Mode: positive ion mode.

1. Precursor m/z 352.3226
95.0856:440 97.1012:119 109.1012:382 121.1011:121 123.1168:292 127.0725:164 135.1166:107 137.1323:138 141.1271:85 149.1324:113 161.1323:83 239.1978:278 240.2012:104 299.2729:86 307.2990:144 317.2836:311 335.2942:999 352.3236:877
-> Ranked ion formulas (unconfirmed): C22H42NO2+, score 0.65. The first would be C22H41NO2 as [M+H]+. Under C22H42NO2+: peaks explained: 335.2942 C22H39O2+, 317.2836 C22H37O+, 307.2990 C21H39O+, 299.2729 C22H35+, 161.1323 C12H17+, 149.1324 C11H17+, 141.1271 C9H17O+, 137.1323 C10H17+, 135.1166 C10H15+, 123.1168 C9H15+, 121.1011 C9H13+, 109.1012 C8H13+, 97.1012 C7H13+, 95.0856 C7H11+. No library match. Observed at 1325 s.

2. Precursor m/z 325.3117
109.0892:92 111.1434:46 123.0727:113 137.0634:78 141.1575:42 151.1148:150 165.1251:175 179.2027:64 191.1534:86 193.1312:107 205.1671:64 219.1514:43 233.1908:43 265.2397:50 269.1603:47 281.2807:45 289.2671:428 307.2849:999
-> Composition C21H41O2+; not identified further. A better scan would help confirm this. Some main peaks are unassigned, so the spectrum may be mixed. Observed at 1323 s.

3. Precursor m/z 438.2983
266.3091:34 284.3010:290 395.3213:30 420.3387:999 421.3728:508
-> Composition C21H45NO6P+; not identified further. A better scan would help confirm this. Some main peaks are unassigned, so the spectrum may be mixed. Observed at 1310 s.

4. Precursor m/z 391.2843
95.0855:453[C7H11+] 97.1011:296[C7H13+] 109.1011:999[C8H13+] 111.1169:316[C8H15+] 119.0854:237[C9H11+] 121.1011:189[C9H13+] 123.1167:786[C9H15+] 125.0959:313[C8H13O+] 137.1323:308[C10H17+] 148.9902:635 149.0232:864[C8H5O3+] 149.0594:397[C9H9O2+] 149.1321:286[C11H17+] 151.1479:456[C11H19+] 163.1482:199[C12H19+] 167.0006:625 191.1788:204[C14H23+] 307.1864:220
-> Likely formula C24H38O4 ([M+H]+, ion C24H39O4+). Estimated probability 0.84. Observed at 1296 s.

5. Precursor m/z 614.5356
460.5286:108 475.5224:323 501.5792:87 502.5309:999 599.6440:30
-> Likely inorganic or metal-containing ion. A better scan would help confirm this. Estimated probability 0.78. Observed at 1328 s.

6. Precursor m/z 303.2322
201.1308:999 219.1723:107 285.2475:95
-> Ion formula probably C20H31O2+. A better scan would help confirm this. Some main peaks are unassigned, so the spectrum may be mixed. Observed at 1341 s.

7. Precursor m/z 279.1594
95.0855:177[C7H11+] 97.1010:61[C7H13+] 107.0854:62[C8H11+] 109.1011:195[C8H13+] 111.1164:75[C8H15+] 121.1011:97[C9H13+] 123.1167:122[C9H15+] 125.0958:75[C8H13O+] 135.1169:91[C10H15+] 137.0955:67[C9H13O+] 137.1322:119[C10H17+] 149.0231:999[C8H5O3+] 149.1328:80[C11H17+] 151.1110:63[C10H15O+] 151.1475:59[C11H19+] 163.1478:60[C12H19+] 233.2257:59 261.2210:190
-> Likely formula C16H22O4 ([M+H]+, ion C16H23O4+). Likely class: Benzene and substituted derivatives. Estimated probability 0.97. Observed at 1267 s.
Ranked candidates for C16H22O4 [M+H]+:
Dibutyl phthalate, CCCCOC(=O)c1ccccc1C(=O)OCCCC, p=20%
Diisobutyl phthalate, CC(C)COC(=O)c1ccccc1C(=O)OCC(C)C, p=11%
MEHP, CCCCC(CC)COC(=O)c1ccccc1C(=O)O, p=6%
Octyl hydrogen phthalate, CCCCCCCCOC(=O)c1ccccc1C(=O)O, p=4%
none of these, p=59%

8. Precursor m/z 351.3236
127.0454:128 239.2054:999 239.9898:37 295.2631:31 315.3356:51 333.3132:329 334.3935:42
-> Ion formula probably C19H39N6+. A better scan would help confirm this. Observed at 1348 s.

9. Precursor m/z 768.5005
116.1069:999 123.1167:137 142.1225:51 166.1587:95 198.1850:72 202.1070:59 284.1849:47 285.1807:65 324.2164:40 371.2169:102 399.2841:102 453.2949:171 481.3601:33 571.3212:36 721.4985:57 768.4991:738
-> By mass alone: 166.1587 C11H20N+, 123.1167 C9H15+. No formula scored well. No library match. Observed at 1316 s.

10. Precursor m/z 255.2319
95.0855:39[C7H11+] 97.1011:21[C7H13+] 100.1120:56 101.1155:9 107.0854:10[C8H11+] 109.1011:31[C8H13+] 110.1047:7 111.1168:12[C8H15+] 121.1011:10[C9H13+] 123.1167:19[C9H15+] 125.0957:7[C8H13O+] 135.1167:9[C10H15+] 137.1325:7[C10H17+] 195.1858:7 199.1475:7 227.1060:13 237.2212:10[C16H29O+ loss of H2O] 255.2314:999[C16H31O2+ precursor]
-> Composition C16H31O2+; not identified further. Estimated probability 1.00. Observed at 1281 s.

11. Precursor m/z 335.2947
95.0856:149[C7H11+] 97.1012:29[C7H13+] 109.1012:138[C8H13+] 111.1167:18[C8H15+] 121.1011:36[C9H13+] 123.1168:118[C9H15+] 135.1167:33[C10H15+] 137.1323:60[C10H17+] 141.1272:33[C9H17O+] 149.1322:20[C11H17+] 151.1479:35[C11H19+] 161.1323:31[C12H17+] 165.1635:20[C12H21+] 179.1429:19[C12H19O+] 251.2003:18[C16H27O2+ loss of C6H12] 299.2731:22[C22H35+ loss of 2 H2O] 317.2835:120[C22H37O+ loss of H2O] 335.2938:999[C22H39O2+ precursor]
-> Likely formula C22H38O2 ([M+H]+, ion C22H39O2+). Likely class: Fatty Acyls. Estimated probability 0.85. Observed at 1269 s.

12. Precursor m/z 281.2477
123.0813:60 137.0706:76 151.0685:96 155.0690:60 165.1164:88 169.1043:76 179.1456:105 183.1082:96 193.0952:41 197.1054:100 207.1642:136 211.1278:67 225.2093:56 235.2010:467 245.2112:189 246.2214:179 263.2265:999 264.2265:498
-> Composition C18H33O2+; not identified further. A better scan would help confirm this. Some main peaks are unassigned, so the spectrum may be mixed. Observed at 1296 s.

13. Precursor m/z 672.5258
97.1012:61[C7H13+] 111.1168:47[C8H15+] 117.0909:112[C6H13O2+] 131.0701:37 133.0858:999[C6H13O3+] 177.1118:265[C8H17O4+] 184.0729:41 489.3541:130
-> Tentatively CCCCCCCCCCCCCCOCCOCCOCCOCCOCCOCCOCCOCCOCCOCCO or a related isomer (C34H70O11, [M+NH4]+). Likely class: Organooxygen compounds. Estimated probability 0.52. Observed at 1331 s.
Ranked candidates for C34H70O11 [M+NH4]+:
CCCCCCCCCCCCCCOCCOCCOCCOCCOCCOCCOCCOCCOCCOCCO, p=31%
none of these, p=69%

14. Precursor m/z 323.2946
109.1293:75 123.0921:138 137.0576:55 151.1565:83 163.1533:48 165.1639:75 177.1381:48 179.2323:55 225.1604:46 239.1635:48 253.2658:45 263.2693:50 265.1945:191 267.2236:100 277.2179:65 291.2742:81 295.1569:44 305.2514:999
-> Composition C21H39O2+; not identified further. A better scan would help confirm this. Some main peaks are unassigned, so the spectrum may be mixed. Observed at 1272 s.

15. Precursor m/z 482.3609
104.1070:999[C5H14NO+] 124.9997:43[C2H6O4P+] 133.0858:150 177.1118:46 184.0731:204[C5H15NO4P+] 283.1748:36 482.3595:515[C24H53NO6P+ precursor]
-> A weak lead: LPC O-16:0, C24H52NO6P, [M+H]+. Estimated probability 0.66. Observed at 1287 s.

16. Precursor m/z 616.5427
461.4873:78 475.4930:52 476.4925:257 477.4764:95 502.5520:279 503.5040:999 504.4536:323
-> Likely inorganic or metal-containing ion. A better scan would help confirm this. Estimated probability 0.78. Observed at 1302 s.

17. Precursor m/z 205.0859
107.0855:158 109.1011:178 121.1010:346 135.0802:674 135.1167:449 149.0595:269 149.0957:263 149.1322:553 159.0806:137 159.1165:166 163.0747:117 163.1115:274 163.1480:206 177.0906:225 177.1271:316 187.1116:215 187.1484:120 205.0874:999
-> Composition C12H13O3+; not identified further. Observed at 1273 s.

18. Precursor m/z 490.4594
239.1125:60 266.2607:40 351.3117:999[C18H37N7+•] 371.2435:204 377.3952:79 378.3609:552[C22H44N5+] 472.4180:98 473.3311:126
-> Likely formula C28H55N7 ([M+H]+, ion C28H56N7+). A better scan would help confirm this. Estimated probability 0.91. Observed at 1307 s.

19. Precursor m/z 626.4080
341.2533:369 553.3897:160[C35H53O5+ loss of C2H3NO2] 609.4025:999[C37H55NO6+•]
-> Composition C37H56NO7+; not identified further. Likely class: Benzene and substituted derivatives. A better scan would help confirm this. Estimated probability 0.93. Observed at 1321 s.

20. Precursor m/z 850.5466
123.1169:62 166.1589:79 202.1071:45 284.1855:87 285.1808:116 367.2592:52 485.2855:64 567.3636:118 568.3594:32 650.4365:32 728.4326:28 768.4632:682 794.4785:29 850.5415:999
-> By mass alone: 166.1589 C11H20N+, 123.1169 C9H15+. No formula scored well. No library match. Observed at 1318 s.

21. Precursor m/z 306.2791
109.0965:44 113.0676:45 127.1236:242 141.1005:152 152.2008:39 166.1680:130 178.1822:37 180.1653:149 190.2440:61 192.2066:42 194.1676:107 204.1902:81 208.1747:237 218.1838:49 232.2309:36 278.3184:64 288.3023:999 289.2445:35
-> Composition C20H36NO+; not identified further. A better scan would help confirm this. Some main peaks are unassigned, so the spectrum may be mixed. Observed at 1278 s.

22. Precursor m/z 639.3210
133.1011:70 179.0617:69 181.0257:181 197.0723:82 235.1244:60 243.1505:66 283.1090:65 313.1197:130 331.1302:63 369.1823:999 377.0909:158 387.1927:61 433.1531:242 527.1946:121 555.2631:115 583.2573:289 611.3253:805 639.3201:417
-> Precursor loses CO to 611.3253, C4H8 to 583.2573. By mass alone: 133.1011 C10H13+. Ranked ion formulas (unconfirmed): C33H53O8P2+, score 0.42. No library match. Observed at 1343 s.

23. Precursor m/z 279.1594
95.0856:227[C7H11+] 109.1010:239[C8H13+] 111.1169:175[C8H15+] 121.1007:167[C9H13+] 123.1168:222[C9H15+] 135.0805:122[C9H11O+] 135.1166:163[C10H15+] 137.0954:113[C9H13O+] 137.1326:141[C10H17+] 149.0230:999[C8H5O3+] 149.1325:109[C11H17+] 151.1476:109[C11H19+] 163.1476:101[C12H19+] 167.1165:150 175.1109:138[C12H15O+] 176.1146:244 195.1380:107[C12H19O2+ loss of C4H4O2] 261.2211:206
-> Likely formula C16H22O4 ([M+H]+, ion C16H23O4+). Likely class: Benzene and substituted derivatives. Estimated probability 0.94. Observed at 1339 s.
Ranked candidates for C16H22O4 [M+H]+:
Dibutyl phthalate, CCCCOC(=O)c1ccccc1C(=O)OCCCC, p=20%
Diisobutyl phthalate, CC(C)COC(=O)c1ccccc1C(=O)OCC(C)C, p=11%
MEHP, CCCCC(CC)COC(=O)c1ccccc1C(=O)O, p=6%
Octyl hydrogen phthalate, CCCCCCCCOC(=O)c1ccccc1C(=O)O, p=4%
none of these, p=59%

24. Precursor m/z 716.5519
97.1010:71[C7H13+] 111.1168:34 117.0908:147[C6H13O2+] 131.0701:54[C6H11O3+] 133.0857:999[C6H13O3+] 177.1116:188[C8H17O4+] 184.0726:61 283.2631:58[C18H35O2+]
-> Tentatively CCCCCCCCCCCCCCOCCOCCOCCOCCOCCOCCOCCOCCOCCOCCOCCO or a related isomer (C36H74O12, [M+NH4]+). Likely class: Organooxygen compounds. Estimated probability 0.52. Observed at 1314 s.
Ranked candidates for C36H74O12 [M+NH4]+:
CCCCCCCCCCCCCCOCCOCCOCCOCCOCCOCCOCCOCCOCCOCCOCCO, p=44%
none of these, p=56%

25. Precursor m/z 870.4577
107.0491:62[C7H7O+] 133.0648:151[C9H9O+] 135.0803:999[C9H11O+] 173.0959:214[C12H13O+] 191.1064:89[C12H15O2+] 285.1483:548[C18H21O3+] 307.2628:74[C20H35O2+] 325.1796:682[C21H25O3+] 419.2212:42[C27H31O4+] 457.2368:53[C30H33O4+] 569.2891:289[C36H41O6+] 609.3204:240[C39H45O6+] 853.4304:65[C54H61O9+ loss of NH3]
-> Likely formula C54H60O9 ([M+NH4]+, ion C54H64NO9+). Likely class: Benzene and substituted derivatives. Estimated probability 0.82. Observed at 1275 s.
Ranked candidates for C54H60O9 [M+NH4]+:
CC1(C)c2ccc(cc2)OCC(O)COc2ccc(cc2)C(C)(C)c2ccc(cc2)OCC(O)COc2ccc(cc2)C(C)(C)c2ccc(cc2)OCC(O)COc2ccc1cc2, p=16%
CC(C)(c1ccc(O)cc1)c1ccc(OCC(O)COc2ccc(C(C)(C)c3ccc(OCC(O)COc4ccc(C(C)(C)c5ccc(OCC6CO6)cc5)cc4)cc3)cc2)cc1 (in silico), p=6%
C=C(C)c1ccccc1OCC(O)COc1ccc(C(C)(C)c2ccc(OCC(O)COc3ccc(C(C)(C)c4ccc(OCC(O)COc5ccccc5)cc4)cc3)cc2)cc1 (in silico), p=3%
none of these, p=75%

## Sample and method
Organism or sample type: Homo sapiens
MS platform: LTQ Orbitrap Velos
Treatment: icMERS-CoV infection
Material: primary lung fibroblasts
Time: 48 h
Method: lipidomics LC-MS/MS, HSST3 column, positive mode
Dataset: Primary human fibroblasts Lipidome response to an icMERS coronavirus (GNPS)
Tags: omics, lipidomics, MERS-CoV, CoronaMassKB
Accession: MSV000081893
